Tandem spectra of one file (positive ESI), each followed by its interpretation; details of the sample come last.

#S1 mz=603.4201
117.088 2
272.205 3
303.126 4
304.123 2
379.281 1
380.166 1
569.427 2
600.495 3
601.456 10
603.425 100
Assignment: Losses from the precursor: H2S to 569.427. Eluted at 2035 s.

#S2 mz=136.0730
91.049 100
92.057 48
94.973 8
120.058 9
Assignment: [M+H]+ of C3H9N3O3; best candidate, uncertain: 1,3,5-triazinane-1,3,5-triol, ON1CN(O)CN(O)C1. A better scan would help confirm this. Estimated probability 0.53. Eluted at 2448 s.
Chance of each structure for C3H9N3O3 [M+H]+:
1,3,5-triazinane-1,3,5-triol, ON1CN(O)CN(O)C1, p=0.53
none of these, p=0.47
Peak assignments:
91.049: C2H7N2O2+ loss of CH3NO

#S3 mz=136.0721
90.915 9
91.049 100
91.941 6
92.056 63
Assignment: [M+H]+ of C3H9N3O3; best candidate, uncertain: 1,3,5-triazinane-1,3,5-triol, ON1CN(O)CN(O)C1. A better scan would help confirm this. Estimated probability 0.56. Eluted at 2435 s.
Chance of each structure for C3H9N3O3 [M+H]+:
1,3,5-triazinane-1,3,5-triol, ON1CN(O)CN(O)C1, p=0.56
none of these, p=0.44
Peak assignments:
91.049: C2H7N2O2+ loss of CH3NO

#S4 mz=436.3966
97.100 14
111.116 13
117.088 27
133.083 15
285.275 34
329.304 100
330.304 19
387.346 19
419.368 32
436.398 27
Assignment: Ion C24H54NO5+, likely [M+NH4]+ of C24H50O5; structure open. Much of the strong signal is not assigned to this ion. Eluted at 2023 s.

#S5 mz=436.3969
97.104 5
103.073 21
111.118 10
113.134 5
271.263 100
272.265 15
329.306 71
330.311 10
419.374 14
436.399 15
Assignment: Ion formula probably C24H54NO5+. Much of the strong signal is not assigned to this ion. Eluted at 2032 s.

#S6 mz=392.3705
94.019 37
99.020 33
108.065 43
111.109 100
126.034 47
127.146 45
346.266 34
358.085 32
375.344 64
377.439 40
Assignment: Losses from the precursor: NH3 to 375.344. By mass alone: 127.146 C9H19+. Eluted at 2025 s.

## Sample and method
Source: Bacteria (unidentified marine isolate)
Acquired on: micrOTOF-Q II
Study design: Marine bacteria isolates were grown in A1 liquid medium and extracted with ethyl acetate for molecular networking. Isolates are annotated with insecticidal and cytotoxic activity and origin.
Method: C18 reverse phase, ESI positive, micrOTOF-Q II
Extract: ethyl acetate
Material: bacterial culture extract
Insecticidal activity class: C
Medium: A1 liquid medium
Dataset: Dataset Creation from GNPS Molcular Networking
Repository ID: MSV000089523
